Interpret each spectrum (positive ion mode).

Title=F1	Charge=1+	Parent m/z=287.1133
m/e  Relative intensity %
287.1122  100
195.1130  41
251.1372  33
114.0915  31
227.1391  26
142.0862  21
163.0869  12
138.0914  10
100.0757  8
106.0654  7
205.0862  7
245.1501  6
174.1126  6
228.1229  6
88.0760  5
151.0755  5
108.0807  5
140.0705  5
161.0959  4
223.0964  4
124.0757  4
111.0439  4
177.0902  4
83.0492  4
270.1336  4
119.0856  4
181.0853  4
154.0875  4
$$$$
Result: Losses from the precursor: HCl to 251.1372, CH2O2 + H2O to 223.0964. Low-mass fragments fit 151.0755 C9H11O2+, 142.0862 C7H12NO2+, 140.0705 C7H10NO2+, 138.0914 C8H12NO+, 124.0757 C7H10NO+, 119.0856 C9H11+, 114.0915 C6H12NO+, 111.0439 C6H7O2+, 108.0807 C7H10N+, 106.0654 C7H8N+, 100.0757 C5H10NO+, 88.0760 C4H10NO+, 83.0492 C5H7O+. No formula scored well. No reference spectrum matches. Observed at 2.8 min.

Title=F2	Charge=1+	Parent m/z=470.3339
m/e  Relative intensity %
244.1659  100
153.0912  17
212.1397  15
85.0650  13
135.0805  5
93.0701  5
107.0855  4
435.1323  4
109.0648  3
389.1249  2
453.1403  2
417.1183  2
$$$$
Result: Low-mass fragments fit 153.0912 C9H13O2+, 135.0805 C9H11O+, 85.0650 C5H9O+. No formula scored well. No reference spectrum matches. Observed at 3.0 min.

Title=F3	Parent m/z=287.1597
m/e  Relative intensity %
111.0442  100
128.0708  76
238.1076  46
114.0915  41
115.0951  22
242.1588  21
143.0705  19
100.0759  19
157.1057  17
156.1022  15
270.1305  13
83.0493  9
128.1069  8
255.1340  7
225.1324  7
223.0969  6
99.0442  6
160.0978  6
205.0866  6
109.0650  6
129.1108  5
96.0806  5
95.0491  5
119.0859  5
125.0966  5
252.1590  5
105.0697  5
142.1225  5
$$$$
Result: Best ion formula, uncertain: C13H23N2O5+. Estimated probability 0.85. Observed at 3.1 min.
Assigned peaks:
  83.0493 = C5H7O+
  95.0491 = C6H7O+
  96.0806 = C6H10N+
  99.0442 = C5H7O2+
  100.0759 = C5H10NO+
  105.0697 = C8H9+
  109.0650 = C7H9O+
  111.0442 = C6H7O2+
  114.0915 = C6H12NO+
  119.0859 = C9H11+
  125.0966 = C8H13O+
  128.0708 = C6H10NO2+
  128.1069 = C7H14NO+
  142.1225 = C8H16NO+
  143.0705 = C7H11O3+
  156.1022 = C8H14NO2+
  160.0978 = C7H14NO3+
  205.0866 = C12H13O3+
  223.0969 = C12H15O4+
  238.1076 = C12H16NO4+
  255.1340 = C12H19N2O4+

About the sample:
Source given for the study: environmental samples
Instrument: Q Exactive
Material: reef water dissolved organic matter
Setting: coral reef
Project: Moorea2021 Diel PearlJam Recharge
MassIVE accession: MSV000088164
